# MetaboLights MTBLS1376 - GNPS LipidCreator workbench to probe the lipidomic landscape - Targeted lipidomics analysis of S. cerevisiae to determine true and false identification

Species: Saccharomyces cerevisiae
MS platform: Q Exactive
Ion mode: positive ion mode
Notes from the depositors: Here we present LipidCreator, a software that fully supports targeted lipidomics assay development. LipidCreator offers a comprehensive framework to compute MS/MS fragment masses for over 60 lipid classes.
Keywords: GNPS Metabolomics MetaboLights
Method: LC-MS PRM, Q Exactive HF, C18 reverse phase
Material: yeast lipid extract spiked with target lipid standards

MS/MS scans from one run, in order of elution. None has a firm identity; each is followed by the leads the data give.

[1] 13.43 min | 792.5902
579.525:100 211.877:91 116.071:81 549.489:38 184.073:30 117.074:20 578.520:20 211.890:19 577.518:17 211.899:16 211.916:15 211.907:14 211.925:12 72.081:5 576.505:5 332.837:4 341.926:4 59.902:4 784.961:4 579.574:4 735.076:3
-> Ion formula probably C46H83NO7P+.

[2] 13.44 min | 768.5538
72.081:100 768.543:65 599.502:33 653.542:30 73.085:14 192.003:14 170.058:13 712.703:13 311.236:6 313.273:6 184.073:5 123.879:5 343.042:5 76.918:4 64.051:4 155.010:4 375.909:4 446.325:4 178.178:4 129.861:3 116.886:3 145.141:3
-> [M+H]+ of C43H78NO8P; a weak lead is CCCCCC=CCC=CCC=CCC=CCCCC(=O)OC(COC(=O)CCCCCCCCCCCCCCC)COP(=O)(O)OCCN(C)C or something close to it. Estimated probability 0.52.
Structure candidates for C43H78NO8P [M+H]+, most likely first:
- CCCCCC=CCC=CCC=CCC=CCCCC(=O)OC(COC(=O)CCCCCCCCCCCCCCC)COP(=O)(O)OCCN(C)C, p=0.20
- CCCCCC=CCC=CCC=CCC=CCCCC(=O)OCC(COP(=O)(O)OCCN(C)C)OC(=O)CCCCCCCCCCCCCCC, p=0.19
- CCCCCC=CCC=CCCCCCCCC(=O)OCC(COP(=O)(O)OCCN(C)C)OC(=O)CCCCCCCC=CCC=CCCCCC, p=0.11
- none of these, p=0.50
Fragment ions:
- 599.502 = C39H67O4+
- 170.058 = C4H13NO4P+
- 155.010 = C3H8O5P+
- 72.081 = C4H10N+

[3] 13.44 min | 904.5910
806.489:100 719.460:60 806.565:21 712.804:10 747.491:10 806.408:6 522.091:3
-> Ion formula probably C47H87NO13P+.

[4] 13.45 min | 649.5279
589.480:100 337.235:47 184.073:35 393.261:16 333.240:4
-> Ion formula probably C35H74N2O6P+.

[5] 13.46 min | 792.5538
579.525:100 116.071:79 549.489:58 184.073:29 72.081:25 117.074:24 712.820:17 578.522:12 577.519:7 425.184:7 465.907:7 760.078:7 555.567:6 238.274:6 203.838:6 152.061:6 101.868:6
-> Ion formula probably C45H79NO8P+. Estimated probability 0.64.
Fragment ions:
- 577.519 = C37H69O4+
- 549.489 = C35H65O4+
- 116.071 = C5H10NO2+
- 72.081 = C4H10N+

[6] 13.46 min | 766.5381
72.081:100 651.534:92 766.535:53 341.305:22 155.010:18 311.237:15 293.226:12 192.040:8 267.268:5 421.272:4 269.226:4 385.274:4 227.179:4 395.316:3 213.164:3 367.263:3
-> Ion formula probably C43H77NO8P+. Estimated probability 0.89.
Fragment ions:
- 766.535 = C43H77NO8P+ (precursor)
- 651.534 = C39H74NO4P+•
- 421.272 = C21H42O6P+
- 341.305 = C21H41O3+
- 311.237 = C22H31O+
- 293.226 = C22H29+
- 269.226 = C20H29+
- 267.268 = C18H35O+
- 155.010 = C3H8O5P+

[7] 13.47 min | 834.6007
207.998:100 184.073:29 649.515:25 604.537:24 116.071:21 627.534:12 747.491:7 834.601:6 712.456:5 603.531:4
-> Ion formula probably C48H85NO8P+.

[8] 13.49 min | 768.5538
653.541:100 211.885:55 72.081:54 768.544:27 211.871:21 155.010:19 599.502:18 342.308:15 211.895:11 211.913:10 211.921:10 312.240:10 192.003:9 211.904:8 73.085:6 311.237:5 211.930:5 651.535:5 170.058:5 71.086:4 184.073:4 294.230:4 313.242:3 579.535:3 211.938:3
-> Composition C43H79NO8P+; not identified further.
